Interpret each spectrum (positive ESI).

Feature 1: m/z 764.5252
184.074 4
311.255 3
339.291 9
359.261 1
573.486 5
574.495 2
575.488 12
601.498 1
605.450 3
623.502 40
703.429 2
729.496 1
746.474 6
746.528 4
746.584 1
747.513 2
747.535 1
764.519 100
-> Ion formula C43H75NO8P+; adduct and structure open. This scan alone may not settle the call. Eluted at 4.9 min.

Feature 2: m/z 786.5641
184.074 62 C5H15NO4P+
597.484 33 C32H70O7P+
627.501 5 C40H67O5+
627.529 2
645.516 3
645.537 8 C41H74O3P+
750.511 2
768.550 100 C43H79NO8P+ (loss of H2O)
769.519 5
-> Best ion formula, uncertain: C43H81NO9P+. Eluted at 4.9 min.

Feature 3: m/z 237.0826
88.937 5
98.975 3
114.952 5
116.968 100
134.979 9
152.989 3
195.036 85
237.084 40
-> Reads as calcium adduct ion (CaC8H21O3S+). Confidence 0.93. Eluted at 4.9 min.

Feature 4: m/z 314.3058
55.056 6
69.072 10
83.087 7
97.066 5
97.101 6 C7H13+
107.088 5
121.102 12 C9H13+
135.118 15 C10H15+
149.022 5
149.133 9 C11H17+
150.026 6
163.150 9
191.178 5
247.242 29 C18H31+ (loss of CH9NO2)
265.254 45 C18H33O+ (loss of CH7NO)
279.235 11
297.278 100 C19H37O2+ (loss of NH3)
314.307 89 C19H40NO2+ (precursor)
-> Probably FA 18:1 methyl ester, C19H36O2, as [M+NH4]+. Confidence 0.71. Eluted at 4.9 min.

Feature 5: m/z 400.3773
57.072 1
88.078 4
100.111 2
107.067 1
129.091 13 C7H13O2+
184.073 1
199.072 2
291.279 1
297.300 2
298.287 1
298.310 22 C19H40NO+
311.296 1 C20H39O2+ (loss of C4H11NO)
342.088 5
351.339 1
383.248 1
383.309 4
383.353 5 C24H47O3+ (loss of NH3)
400.378 100 C24H50NO3+ (precursor)
-> Best ion formula, uncertain: C24H50NO3+. This scan alone may not settle the call. Confidence 0.67. Eluted at 4.9 min.

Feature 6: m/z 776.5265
184.074 100 C5H15NO4P+
758.569 81
774.108 2
-> Probably PC 36:7, C44H74NO8P, as [M+H]+. Confidence 0.72. Eluted at 4.9 min.

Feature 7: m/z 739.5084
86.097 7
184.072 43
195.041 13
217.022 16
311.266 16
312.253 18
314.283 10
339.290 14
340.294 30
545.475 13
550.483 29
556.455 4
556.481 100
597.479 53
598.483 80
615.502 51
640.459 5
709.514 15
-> Best ion formula, uncertain: C41H73NO8P+. What was isolated is the M+1 isotope of that ion. Confidence 0.71. Eluted at 5.0 min.

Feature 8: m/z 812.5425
184.073 39 C5H15NO4P+
311.262 3
313.275 40 C19H37O3+
337.276 4 C21H37O3+
361.278 3
385.278 27 C28H35N+•
623.502 16
627.531 6 C41H71O4+
629.513 5 C40H69O5+
753.448 3
753.497 4
759.499 7 C44H72O8P+ (loss of 2 H2O + NH3)
777.479 3
777.513 7
794.572 100
795.489 3
795.520 12 C44H76O10P+ (loss of NH3)
798.554 3
-> Ion formula C44H79NO10P+; adduct and structure open. Class: Glycerophospholipids. Confidence 0.99. Eluted at 5.0 min.

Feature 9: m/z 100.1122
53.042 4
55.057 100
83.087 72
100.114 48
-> Ion formula C6H14N+; adduct and structure open. Eluted at 5.1 min.

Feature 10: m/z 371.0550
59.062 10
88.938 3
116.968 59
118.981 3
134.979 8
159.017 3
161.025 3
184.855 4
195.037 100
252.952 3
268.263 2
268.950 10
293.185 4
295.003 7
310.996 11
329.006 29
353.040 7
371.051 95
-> Likely metal adduct ion. Confidence 0.78. Eluted at 5.1 min.

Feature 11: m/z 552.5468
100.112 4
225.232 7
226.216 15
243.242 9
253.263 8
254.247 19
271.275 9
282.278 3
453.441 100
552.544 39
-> Ranked ion formulas (unconfirmed): C34H70N3O2+ 0.13. Eluted at 5.1 min.

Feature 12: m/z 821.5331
184.074 4
195.038 2
293.226 2
311.246 3
339.290 47 C21H39O3+
385.271 22 C18H42O6P+
389.068 2
627.459 3
638.477 12
662.518 3
680.484 3
762.472 11
762.589 3
763.567 4
763.617 2
785.503 2
803.539 2
821.540 100 C46H78O10P+ (precursor)
-> Best ion formula, uncertain: C46H78O10P+. Eluted at 5.1 min.

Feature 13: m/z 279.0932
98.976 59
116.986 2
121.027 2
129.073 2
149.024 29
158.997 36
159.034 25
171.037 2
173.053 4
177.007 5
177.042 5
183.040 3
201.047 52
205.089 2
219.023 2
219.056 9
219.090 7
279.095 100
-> Ion formula C18H16OP+; adduct and structure open. Eluted at 5.1 min.

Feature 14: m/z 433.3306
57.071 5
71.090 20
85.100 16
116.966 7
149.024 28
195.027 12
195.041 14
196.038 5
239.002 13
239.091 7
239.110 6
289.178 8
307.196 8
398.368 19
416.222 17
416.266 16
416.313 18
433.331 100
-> Likely formula C27H44O4 ([M+H]+, ion C27H45O4+). Eluted at 5.1 min.

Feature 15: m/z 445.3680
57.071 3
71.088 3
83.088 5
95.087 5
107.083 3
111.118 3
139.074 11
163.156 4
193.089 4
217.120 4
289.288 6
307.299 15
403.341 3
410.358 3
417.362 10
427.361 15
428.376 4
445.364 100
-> Fragments with one fitting formula: 163.156 C6H19N4O+, 111.118 C8H15+. Eluted at 5.1 min.

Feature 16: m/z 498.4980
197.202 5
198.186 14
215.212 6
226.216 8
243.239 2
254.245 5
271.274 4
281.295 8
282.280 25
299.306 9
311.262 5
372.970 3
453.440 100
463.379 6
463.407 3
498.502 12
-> Precursor loses C2H7N to 453.440. Ranked ion formulas (unconfirmed): C30H64N3O2+ 0.10. Eluted at 5.1 min.

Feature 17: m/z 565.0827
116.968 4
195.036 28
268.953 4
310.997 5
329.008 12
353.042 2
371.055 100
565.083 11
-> Ranked ion formulas (unconfirmed): C27H22N2O8PS+ 0.13. Eluted at 5.2 min.

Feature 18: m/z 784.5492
184.073 16 C5H15NO4P+
339.293 4 C24H37N+•
340.291 2
341.304 2 C21H41O3+
599.501 15 C39H67O4+
623.500 2
624.511 2 C37H71NO4P+
625.516 24
643.468 2 C36H68O7P+
643.521 10 C41H72O3P+
699.539 3
725.456 2
726.502 11
765.528 1
766.529 38
766.590 1
782.058 1
784.560 100
-> Best ion formula, uncertain: C43H79NO9P+. Class: Glycerophospholipids. Confidence 0.87. Eluted at 5.2 min.

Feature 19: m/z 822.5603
184.073 4
621.478 1
623.512 1
639.496 15
697.535 1
698.517 1
723.527 1
763.488 19 C41H73NaO9P+ (loss of C3H9N)
764.540 1
779.480 1
804.542 2
822.560 100 C44H82NNaO9P+ (precursor)
-> Likely formula C44H82NO9P ([M+Na]+, ion C44H82NNaO9P+). Class: Glycerophospholipids. Confidence 0.85. Eluted at 5.2 min.

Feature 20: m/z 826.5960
184.073 23 C5H15NO4P+
808.585 100 C46H83NO8P+ (loss of H2O)
826.594 57 C46H85NO9P+ (precursor)
-> Likely formula C46H84NO9P ([M+H]+, ion C46H85NO9P+). Class: Glycerophospholipids. Confidence 0.84. Eluted at 5.2 min.

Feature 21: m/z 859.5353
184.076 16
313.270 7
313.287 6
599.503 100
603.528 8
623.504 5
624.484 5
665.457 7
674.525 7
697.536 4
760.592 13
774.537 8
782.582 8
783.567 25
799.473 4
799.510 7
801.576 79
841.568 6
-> Probably PI 36:4, C45H79O13P, as [M+H]+. Eluted at 5.2 min.

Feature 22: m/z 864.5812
363.291 12 C23H39O3+
365.305 100 C23H41O3+
365.352 3
385.275 66 C25H37O3+
387.289 15 C25H39O3+
389.299 4
587.487 6
587.501 10 C38H67O4+
675.546 7 C42H76O4P+
694.526 6
805.475 5
805.521 5
806.542 6
829.530 7
829.566 4
847.552 32 C48H80O10P+ (loss of NH3)
847.605 3
864.580 64 C48H83NO10P+ (precursor)
-> Best ion formula, uncertain: C48H83NO10P+. Eluted at 5.2 min.

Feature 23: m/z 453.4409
169.170 9 C10H21N2+
170.154 34 C10H20NO+
187.181 10 C10H23N2O+
259.065 1
309.327 18 C20H41N2+
310.311 64 C20H40NO+
327.338 16 C20H43N2O+
435.432 2
453.442 100 C28H57N2O2+ (precursor)
-> Tentatively N-[2-(octanoylamino)ethyl]octadecanamide, CCCCCCCCCCCCCCCCCC(=O)NCCNC(=O)CCCCCCC or a related isomer (C28H56N2O2, [M+H]+). Class: Fatty Acyls. Confidence 0.57. Eluted at 5.3 min.
Candidates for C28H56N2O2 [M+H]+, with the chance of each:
N-[2-(octanoylamino)ethyl]octadecanamide, CCCCCCCCCCCCCCCCCC(=O)NCCNC(=O)CCCCCCC 0.57
none of these 0.43

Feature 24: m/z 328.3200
79.055 4
83.087 6
93.069 4
95.086 5 C7H11+
107.087 4
111.130 4
121.102 6 C9H13+
125.096 4
135.117 10 C10H15+
149.134 10
163.147 5
191.175 5
223.246 4
247.244 27
265.254 28 C18H33O+ (loss of C2H9NO)
283.183 4
311.295 100 C20H39O2+ (loss of NH3)
328.323 11 C20H42NO2+ (precursor)
-> Probably FA 18:1 ethyl ester, C20H38O2, as [M+NH4]+. Confidence 0.71. Eluted at 5.4 min.

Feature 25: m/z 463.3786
137.059 5 C8H9O2+
149.060 3
165.058 5
177.091 28 C11H13O2+
193.083 5
197.078 5
203.107 3 C13H15O2+
245.143 3
263.204 3
385.353 5
389.307 3
399.362 9 C28H47O+ (loss of CH2O2 + H2O)
403.362 15
417.370 16
427.341 10
427.364 20
445.367 77 C29H49O3+ (loss of H2O)
463.377 100 C29H51O4+ (precursor)
-> Likely formula C29H50O4 ([M+H]+, ion C29H51O4+). This scan alone may not settle the call. Confidence 0.70. Eluted at 5.4 min.
Candidates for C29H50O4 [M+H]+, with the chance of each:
CC(=O)C12OC(C)(CCCC(C)CCCC(C)CCCC(C)C)CCC1(O)C(=O)C(C)=C2C 0.08
Alpha-Tocospiro A, CC(=O)C1(O)C(C)=C(C)C(=O)C12CCC(C)(CCCC(C)CCCC(C)CCCC(C)C)O2 0.05
CC1=C(C)C(=O)C2(CCC(C)(O)CCCC(C)CCCC(C)CCCC(C)C)OC2(C)C1=O 0.03
none of these 0.84

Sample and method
Organism or sample type: Homo sapiens
Material: cultured liver cells
Method: positive mode QTOF
Strain: Huh-7
Data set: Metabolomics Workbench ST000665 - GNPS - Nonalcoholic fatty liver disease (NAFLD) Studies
